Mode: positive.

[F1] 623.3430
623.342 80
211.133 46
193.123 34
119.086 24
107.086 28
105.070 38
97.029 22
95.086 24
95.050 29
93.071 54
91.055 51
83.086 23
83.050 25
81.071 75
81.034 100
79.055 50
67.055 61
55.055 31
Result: Ion formula probably C33H51O11+. Estimated probability 0.56. Energy setting: 27.5.
Fragment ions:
  m/z 55.055 C4H7+
  m/z 67.055 C5H7+
  m/z 79.055 C6H7+
  m/z 81.034 C5H5O+
  m/z 81.071 C6H9+
  m/z 83.050 C5H7O+
  m/z 83.086 C6H11+
  m/z 91.055 C7H7+
  m/z 93.071 C7H9+
  m/z 95.050 C6H7O+
  m/z 95.086 C7H11+
  m/z 97.029 C5H5O2+
  m/z 105.070 C8H9+
  m/z 107.086 C8H11+
  m/z 119.086 C9H11+
  m/z 193.123 C12H17O2+
  m/z 211.133 C12H19O3+
  m/z 623.342 C33H51O11+ (precursor)

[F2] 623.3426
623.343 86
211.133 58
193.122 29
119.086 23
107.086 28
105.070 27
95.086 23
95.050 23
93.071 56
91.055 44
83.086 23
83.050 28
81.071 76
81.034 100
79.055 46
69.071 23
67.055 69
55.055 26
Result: Ion formula probably C33H51O11+. Estimated probability 0.56. Energy setting: 27.5.
Fragment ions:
  m/z 55.055 C4H7+
  m/z 67.055 C5H7+
  m/z 69.071 C5H9+
  m/z 79.055 C6H7+
  m/z 81.034 C5H5O+
  m/z 81.071 C6H9+
  m/z 83.050 C5H7O+
  m/z 83.086 C6H11+
  m/z 91.055 C7H7+
  m/z 93.071 C7H9+
  m/z 95.050 C6H7O+
  m/z 95.086 C7H11+
  m/z 105.070 C8H9+
  m/z 107.086 C8H11+
  m/z 119.086 C9H11+
  m/z 193.122 C12H17O2+
  m/z 211.133 C12H19O3+
  m/z 623.343 C33H51O11+ (precursor)

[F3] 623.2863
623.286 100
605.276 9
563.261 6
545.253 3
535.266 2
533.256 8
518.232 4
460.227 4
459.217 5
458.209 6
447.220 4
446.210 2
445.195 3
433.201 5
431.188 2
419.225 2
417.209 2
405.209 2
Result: Ion formula probably C36H39N4O6+. Estimated probability 0.63. Energy setting: 27.5.
Fragment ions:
  m/z 405.209 C27H25N4+
  m/z 417.209 C28H25N4+
  m/z 433.201 C27H29O5+
  m/z 458.209 C27H28N3O4+
  m/z 460.227 C32H30NO2+
  m/z 533.256 C33H33N4O3+
  m/z 545.253 C31H35N3O6+•
  m/z 605.276 C36H37N4O5+
  m/z 623.286 C36H39N4O6+ (precursor)

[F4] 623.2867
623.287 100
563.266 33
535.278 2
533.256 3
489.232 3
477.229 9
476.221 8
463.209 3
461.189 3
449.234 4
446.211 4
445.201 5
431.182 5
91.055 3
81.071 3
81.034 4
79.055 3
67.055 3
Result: Ion formula probably C36H39N4O6+. Estimated probability 0.63. Energy setting: 27.5.
Fragment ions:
  m/z 67.055 C5H7+
  m/z 79.055 C6H7+
  m/z 81.034 C5H5O+
  m/z 81.071 C6H9+
  m/z 91.055 C7H7+
  m/z 431.182 C34H23+
  m/z 445.201 C28H29O5+
  m/z 477.229 C30H29N4O2+
  m/z 533.256 C33H33N4O3+
  m/z 563.266 C34H35N4O4+
  m/z 623.287 C36H39N4O6+ (precursor)

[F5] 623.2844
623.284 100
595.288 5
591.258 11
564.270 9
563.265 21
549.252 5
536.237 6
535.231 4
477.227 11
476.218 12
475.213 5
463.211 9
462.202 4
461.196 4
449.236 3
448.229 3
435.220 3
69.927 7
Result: Precursor loses CH4O to 591.258, C2H4O2 to 563.265, C6H10O4 to 477.227. Energy setting: 27.5.

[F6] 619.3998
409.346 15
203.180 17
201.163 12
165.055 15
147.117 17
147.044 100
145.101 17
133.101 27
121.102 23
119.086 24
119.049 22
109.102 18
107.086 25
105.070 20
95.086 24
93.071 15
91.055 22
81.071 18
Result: [M+H]+ of C39H54O6; a weak lead is 3-O-cis-Coumaroylmaslinic acid, CC1(C)CCC2(C(=O)O)CCC3(C)C(=CCC4C5(C)CC(O)C(OC(=O)C=Cc6ccc(O)cc6)C(C)(C)C5CCC43C)C2C1 or something close to it. Likely class: Prenol lipids. Estimated probability 0.51. Energy setting: 27.5.
Chance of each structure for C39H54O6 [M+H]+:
  3-O-cis-Coumaroylmaslinic acid, CC1(C)CCC2(C(=O)O)CCC3(C)C(=CCC4C5(C)CC(O)C(OC(=O)C=Cc6ccc(O)cc6)C(C)(C)C5CCC43C)C2C1 0.12
  CC1CCC2(C(=O)O)CCC3(C)C(=CCC4C5(C)CC(O)C(OC(=O)C=Cc6ccc(O)cc6)C(C)(C)C5CCC43C)C2C1C 0.07
  coumaroylhederagenin, CC1(C)CCC2(C(=O)O)CCC3(C)C(=CCC4C5(C)CCC(O)C(C)(COC(=O)C=Cc6ccc(O)cc6)C5CCC43C)C2C1 0.03
  none of these 0.78
Fragment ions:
  m/z 81.071 C6H9+
  m/z 91.055 C7H7+
  m/z 93.071 C7H9+
  m/z 95.086 C7H11+
  m/z 105.070 C8H9+
  m/z 107.086 C8H11+
  m/z 109.102 C8H13+
  m/z 119.049 C8H7O+
  m/z 119.086 C9H11+
  m/z 121.102 C9H13+
  m/z 133.101 C10H13+
  m/z 145.101 C11H13+
  m/z 147.044 C9H7O2+
  m/z 147.117 C11H15+
  m/z 165.055 C9H9O3+
  m/z 203.180 C15H23+
  m/z 409.346 C29H45O+

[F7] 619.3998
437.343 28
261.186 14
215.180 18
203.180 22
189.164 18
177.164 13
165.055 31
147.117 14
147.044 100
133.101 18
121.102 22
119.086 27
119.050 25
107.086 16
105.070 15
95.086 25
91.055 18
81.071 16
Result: [M+H]+ of C39H54O6; a weak lead is 3-O-cis-Coumaroylmaslinic acid, CC1(C)CCC2(C(=O)O)CCC3(C)C(=CCC4C5(C)CC(O)C(OC(=O)C=Cc6ccc(O)cc6)C(C)(C)C5CCC43C)C2C1 or something close to it. Likely class: Prenol lipids. Estimated probability 0.52. Energy setting: 27.5.
Chance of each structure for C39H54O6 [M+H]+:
  3-O-cis-Coumaroylmaslinic acid, CC1(C)CCC2(C(=O)O)CCC3(C)C(=CCC4C5(C)CC(O)C(OC(=O)C=Cc6ccc(O)cc6)C(C)(C)C5CCC43C)C2C1 0.17
  CC1CCC2(C(=O)O)CCC3(C)C(=CCC4C5(C)CC(O)C(OC(=O)C=Cc6ccc(O)cc6)C(C)(C)C5CCC43C)C2C1C 0.09
  none of these 0.74
Fragment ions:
  m/z 81.071 C6H9+
  m/z 91.055 C7H7+
  m/z 95.086 C7H11+
  m/z 105.070 C8H9+
  m/z 107.086 C8H11+
  m/z 119.050 C8H7O+
  m/z 119.086 C9H11+
  m/z 121.102 C9H13+
  m/z 133.101 C10H13+
  m/z 147.044 C9H7O2+
  m/z 147.117 C11H15+
  m/z 165.055 C9H9O3+
  m/z 177.164 C13H21+
  m/z 189.164 C14H21+
  m/z 203.180 C15H23+
  m/z 215.180 C16H23+
  m/z 261.186 C17H25O2+
  m/z 437.343 C30H45O2+

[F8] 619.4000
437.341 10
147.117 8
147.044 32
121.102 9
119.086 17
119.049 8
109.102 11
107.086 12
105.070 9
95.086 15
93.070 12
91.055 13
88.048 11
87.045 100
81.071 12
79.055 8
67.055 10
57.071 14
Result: [M+H]+ of C39H54O6; a weak lead is 3-O-cis-Coumaroylmaslinic acid, CC1(C)CCC2(C(=O)O)CCC3(C)C(=CCC4C5(C)CC(O)C(OC(=O)C=Cc6ccc(O)cc6)C(C)(C)C5CCC43C)C2C1 or something close to it. Estimated probability 0.50. Energy setting: 27.5.
Fragment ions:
  m/z 57.071 C4H9+
  m/z 67.055 C5H7+
  m/z 79.055 C6H7+
  m/z 81.071 C6H9+
  m/z 87.045 C4H7O2+
  m/z 91.055 C7H7+
  m/z 93.070 C7H9+
  m/z 95.086 C7H11+
  m/z 105.070 C8H9+
  m/z 107.086 C8H11+
  m/z 109.102 C8H13+
  m/z 119.049 C8H7O+
  m/z 119.086 C9H11+
  m/z 121.102 C9H13+
  m/z 147.044 C9H7O2+
  m/z 147.117 C11H15+
  m/z 437.341 C30H45O2+

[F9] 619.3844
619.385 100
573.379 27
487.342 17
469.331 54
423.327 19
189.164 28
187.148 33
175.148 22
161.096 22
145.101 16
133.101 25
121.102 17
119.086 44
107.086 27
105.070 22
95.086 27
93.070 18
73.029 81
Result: Likely formula C35H54O9 ([M+H]+, ion C35H55O9+). Likely class: Prenol lipids. Estimated probability 0.90. Energy setting: 27.5.
Chance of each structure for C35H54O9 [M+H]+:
  CC1(C(=O)O)CCC2(C(=O)O)CCC3(C)C(=CCC4C5(C)CCC(OC6OCC(O)C(O)C6O)C(C)(C)C5CCC43C)C2C1 0.15
  none of these 0.85
Fragment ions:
  m/z 73.029 C3H5O2+
  m/z 93.070 C7H9+
  m/z 95.086 C7H11+
  m/z 105.070 C8H9+
  m/z 107.086 C8H11+
  m/z 119.086 C9H11+
  m/z 121.102 C9H13+
  m/z 133.101 C10H13+
  m/z 145.101 C11H13+
  m/z 161.096 C11H13O+
  m/z 175.148 C13H19+
  m/z 187.148 C14H19+
  m/z 189.164 C14H21+
  m/z 423.327 C29H43O2+
  m/z 469.331 C30H45O4+
  m/z 487.342 C30H47O5+
  m/z 573.379 C34H53O7+
  m/z 619.385 C35H55O9+ (precursor)

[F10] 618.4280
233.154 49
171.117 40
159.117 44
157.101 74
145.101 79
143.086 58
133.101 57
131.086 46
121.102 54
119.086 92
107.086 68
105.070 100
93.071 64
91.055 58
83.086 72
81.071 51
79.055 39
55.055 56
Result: Small ions: 171.117 C13H15+, 159.117 C12H15+, 157.101 C12H13+, 145.101 C11H13+, 143.086 C11H11+, 133.101 C10H13+, 131.086 C10H11+, 121.102 C9H13+, 119.086 C9H11+, 107.086 C8H11+, 105.070 C8H9+, 93.071 C7H9+, 91.055 C7H7+, 83.086 C6H11+, 81.071 C6H9+. Possible markers: 91.055 (benzyl or tropylium). Formula candidates: C36H61NO5P+ (95% of fragment height). Energy setting: 27.5.

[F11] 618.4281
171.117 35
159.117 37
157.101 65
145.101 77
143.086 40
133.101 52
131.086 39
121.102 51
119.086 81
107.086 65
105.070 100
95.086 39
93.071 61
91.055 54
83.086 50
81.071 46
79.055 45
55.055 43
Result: Small ions: 171.117 C13H15+, 159.117 C12H15+, 157.101 C12H13+, 145.101 C11H13+, 143.086 C11H11+, 133.101 C10H13+, 131.086 C10H11+, 121.102 C9H13+, 119.086 C9H11+, 107.086 C8H11+, 105.070 C8H9+, 95.086 C7H11+, 93.071 C7H9+, 91.055 C7H7+, 81.071 C6H9+, 79.055 C6H7+. Possible markers: 91.055 (benzyl or tropylium). Formula candidates: C36H61NO5P+ (90% of fragment height). Energy setting: 27.5.

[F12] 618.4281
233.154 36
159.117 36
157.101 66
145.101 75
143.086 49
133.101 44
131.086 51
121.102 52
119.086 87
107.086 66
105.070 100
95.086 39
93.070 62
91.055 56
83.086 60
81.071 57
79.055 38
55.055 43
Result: Small ions: 159.117 C12H15+, 157.101 C12H13+, 145.101 C11H13+, 143.086 C11H11+, 133.101 C10H13+, 131.086 C10H11+, 121.102 C9H13+, 119.086 C9H11+, 107.086 C8H11+, 105.070 C8H9+, 95.086 C7H11+, 93.070 C7H9+, 91.055 C7H7+, 81.071 C6H9+. Possible markers: 91.055 (benzyl or tropylium). Formula candidates: C36H61NO5P+ (90% of fragment height). Energy setting: 27.5.

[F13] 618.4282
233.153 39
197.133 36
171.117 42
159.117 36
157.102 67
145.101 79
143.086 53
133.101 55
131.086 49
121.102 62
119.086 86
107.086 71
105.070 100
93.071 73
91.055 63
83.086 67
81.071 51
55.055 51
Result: Small ions: 171.117 C13H15+, 159.117 C12H15+, 157.102 C12H13+, 145.101 C11H13+, 143.086 C11H11+, 133.101 C10H13+, 131.086 C10H11+, 121.102 C9H13+, 119.086 C9H11+, 107.086 C8H11+, 105.070 C8H9+, 93.071 C7H9+, 91.055 C7H7+, 81.071 C6H9+. Possible markers: 91.055 (benzyl or tropylium). Energy setting: 27.5.

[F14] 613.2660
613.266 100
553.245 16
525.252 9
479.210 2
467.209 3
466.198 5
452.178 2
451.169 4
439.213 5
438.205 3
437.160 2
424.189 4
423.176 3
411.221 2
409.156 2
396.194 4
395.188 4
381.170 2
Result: Precursor loses C2H4O2 to 553.245, C6H10O4 to 467.209. Formula candidates: C34H37N4O7+ (96% of fragment height). Energy setting: 27.5.

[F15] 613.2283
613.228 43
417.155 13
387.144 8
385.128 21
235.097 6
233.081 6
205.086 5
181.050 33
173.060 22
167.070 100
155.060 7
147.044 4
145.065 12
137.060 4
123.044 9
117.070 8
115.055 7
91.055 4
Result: Ion formula probably C32H37O12+. Likely class: Furanoid lignans. Estimated probability 0.82. Energy setting: 27.5.
Fragment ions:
  m/z 91.055 C7H7+
  m/z 115.055 C9H7+
  m/z 117.070 C9H9+
  m/z 123.044 C7H7O2+
  m/z 137.060 C8H9O2+
  m/z 145.065 C10H9O+
  m/z 167.070 C9H11O3+
  m/z 173.060 C11H9O2+
  m/z 181.050 C9H9O4+
  m/z 205.086 C12H13O3+
  m/z 233.081 C13H13O4+
  m/z 235.097 C13H15O4+
  m/z 385.128 C21H21O7+
  m/z 387.144 C21H23O7+
  m/z 417.155 C22H25O8+
  m/z 613.228 C32H37O12+ (precursor)

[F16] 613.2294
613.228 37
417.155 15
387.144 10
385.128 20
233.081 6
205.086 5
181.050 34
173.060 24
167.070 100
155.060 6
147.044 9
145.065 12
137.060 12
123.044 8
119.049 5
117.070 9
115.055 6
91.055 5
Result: Ion formula probably C32H37O12+. Likely class: Furanoid lignans. Estimated probability 0.82. Energy setting: 27.5.
Fragment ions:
  m/z 91.055 C7H7+
  m/z 115.055 C9H7+
  m/z 117.070 C9H9+
  m/z 119.049 C8H7O+
  m/z 123.044 C7H7O2+
  m/z 137.060 C8H9O2+
  m/z 145.065 C10H9O+
  m/z 147.044 C9H7O2+
  m/z 167.070 C9H11O3+
  m/z 173.060 C11H9O2+
  m/z 181.050 C9H9O4+
  m/z 205.086 C12H13O3+
  m/z 233.081 C13H13O4+
  m/z 385.128 C21H21O7+
  m/z 387.144 C21H23O7+
  m/z 417.155 C22H25O8+
  m/z 613.228 C32H37O12+ (precursor)

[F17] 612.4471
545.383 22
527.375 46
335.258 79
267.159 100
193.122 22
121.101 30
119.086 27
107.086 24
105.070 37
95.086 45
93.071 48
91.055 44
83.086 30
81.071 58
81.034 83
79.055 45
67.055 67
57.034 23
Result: Likely formula C34H58O8 ([M+NH4]+, ion C34H62NO8+). Estimated probability 0.81. Energy setting: 27.5.
Fragment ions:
  m/z 57.034 C3H5O+
  m/z 67.055 C5H7+
  m/z 79.055 C6H7+
  m/z 81.034 C5H5O+
  m/z 81.071 C6H9+
  m/z 83.086 C6H11+
  m/z 91.055 C7H7+
  m/z 93.071 C7H9+
  m/z 95.086 C7H11+
  m/z 105.070 C8H9+
  m/z 107.086 C8H11+
  m/z 119.086 C9H11+
  m/z 121.101 C9H13+
  m/z 193.122 C12H17O2+
  m/z 267.159 C15H23O4+
  m/z 335.258 C21H35O3+
  m/z 527.375 C33H51O5+

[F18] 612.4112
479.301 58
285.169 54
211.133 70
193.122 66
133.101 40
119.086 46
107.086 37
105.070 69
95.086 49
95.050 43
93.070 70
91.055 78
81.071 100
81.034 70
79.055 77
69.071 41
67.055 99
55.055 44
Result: Ion formula probably C33H58NO9+. Estimated probability 0.63. Energy setting: 27.5.
Fragment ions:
  m/z 55.055 C4H7+
  m/z 67.055 C5H7+
  m/z 69.071 C5H9+
  m/z 79.055 C6H7+
  m/z 81.034 C5H5O+
  m/z 81.071 C6H9+
  m/z 91.055 C7H7+
  m/z 93.070 C7H9+
  m/z 95.050 C6H7O+
  m/z 95.086 C7H11+
  m/z 105.070 C8H9+
  m/z 107.086 C8H11+
  m/z 119.086 C9H11+
  m/z 133.101 C10H13+
  m/z 193.122 C12H17O2+
  m/z 211.133 C12H19O3+
  m/z 285.169 C15H25O5+
  m/z 479.301 C27H43O7+

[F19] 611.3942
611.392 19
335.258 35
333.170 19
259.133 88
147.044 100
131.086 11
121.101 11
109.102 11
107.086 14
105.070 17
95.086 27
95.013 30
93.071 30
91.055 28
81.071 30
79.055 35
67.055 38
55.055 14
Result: Small ions: 131.086 C10H11+, 121.101 C9H13+, 109.102 C8H13+, 107.086 C8H11+, 105.070 C8H9+, 95.086 C7H11+, 95.013 C5H3O2+, 93.071 C7H9+, 91.055 C7H7+. Possible markers: 91.055 (benzyl or tropylium). Energy setting: 27.5.

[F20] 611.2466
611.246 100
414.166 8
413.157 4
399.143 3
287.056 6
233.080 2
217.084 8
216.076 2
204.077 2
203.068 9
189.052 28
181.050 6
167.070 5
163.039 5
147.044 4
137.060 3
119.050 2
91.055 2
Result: Small ions: 137.060 C8H9O2+, 91.055 C7H7+. Formula candidates: C31H40NaO11+ (94% of fragment height). Energy setting: 27.5.

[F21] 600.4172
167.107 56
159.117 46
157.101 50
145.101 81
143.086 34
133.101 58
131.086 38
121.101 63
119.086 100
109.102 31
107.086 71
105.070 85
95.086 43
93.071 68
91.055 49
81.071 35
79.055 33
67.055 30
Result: Small ions: 159.117 C12H15+, 157.101 C12H13+, 145.101 C11H13+, 143.086 C11H11+, 133.101 C10H13+, 131.086 C10H11+, 121.101 C9H13+, 119.086 C9H11+, 109.102 C8H13+, 107.086 C8H11+, 105.070 C8H9+, 95.086 C7H11+, 93.071 C7H9+, 91.055 C7H7+, 81.071 C6H9+. Possible markers: 91.055 (benzyl or tropylium). Formula candidates: C36H59NO4P+ (96% of fragment height). Energy setting: 27.5.

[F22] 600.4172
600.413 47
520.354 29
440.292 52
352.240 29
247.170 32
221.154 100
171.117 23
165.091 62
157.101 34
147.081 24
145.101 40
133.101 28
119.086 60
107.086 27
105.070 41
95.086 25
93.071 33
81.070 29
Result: Small ions: 171.117 C13H15+, 157.101 C12H13+, 145.101 C11H13+, 133.101 C10H13+, 119.086 C9H11+, 107.086 C8H11+, 105.070 C8H9+, 95.086 C7H11+, 93.071 C7H9+, 81.070 C6H9+. Energy setting: 27.5.

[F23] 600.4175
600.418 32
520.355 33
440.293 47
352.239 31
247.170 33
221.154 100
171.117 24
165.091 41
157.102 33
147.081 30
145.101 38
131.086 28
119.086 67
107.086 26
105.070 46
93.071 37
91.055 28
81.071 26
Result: Small ions: 171.117 C13H15+, 157.102 C12H13+, 145.101 C11H13+, 131.086 C10H11+, 119.086 C9H11+, 107.086 C8H11+, 105.070 C8H9+, 93.071 C7H9+, 91.055 C7H7+. Possible markers: 91.055 (benzyl or tropylium). Formula candidates: C36H59NO4P+ (96% of fragment height). Energy setting: 27.5.

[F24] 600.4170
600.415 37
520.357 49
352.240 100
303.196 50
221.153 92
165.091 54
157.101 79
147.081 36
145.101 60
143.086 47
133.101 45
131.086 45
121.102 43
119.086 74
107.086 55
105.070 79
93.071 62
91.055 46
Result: Small ions: 157.101 C12H13+, 145.101 C11H13+, 143.086 C11H11+, 133.101 C10H13+, 131.086 C10H11+, 121.102 C9H13+, 119.086 C9H11+, 107.086 C8H11+, 105.070 C8H9+, 93.071 C7H9+, 91.055 C7H7+. Possible markers: 91.055 (benzyl or tropylium). Formula candidates: C36H59NO4P+ (100% of fragment height). Energy setting: 27.5.

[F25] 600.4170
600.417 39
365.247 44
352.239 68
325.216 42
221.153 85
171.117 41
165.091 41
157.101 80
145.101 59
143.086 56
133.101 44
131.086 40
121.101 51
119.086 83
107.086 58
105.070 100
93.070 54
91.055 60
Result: Small ions: 171.117 C13H15+, 157.101 C12H13+, 145.101 C11H13+, 143.086 C11H11+, 133.101 C10H13+, 131.086 C10H11+, 121.101 C9H13+, 119.086 C9H11+, 107.086 C8H11+, 105.070 C8H9+, 93.070 C7H9+, 91.055 C7H7+. Possible markers: 91.055 (benzyl or tropylium). Energy setting: 27.5.

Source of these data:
Organism listed for the study: Rosa multiflora
Instrument: Q Exactive
Title: Reference metabolome of Rosa multiflora, several tissues, redundant spectra removed
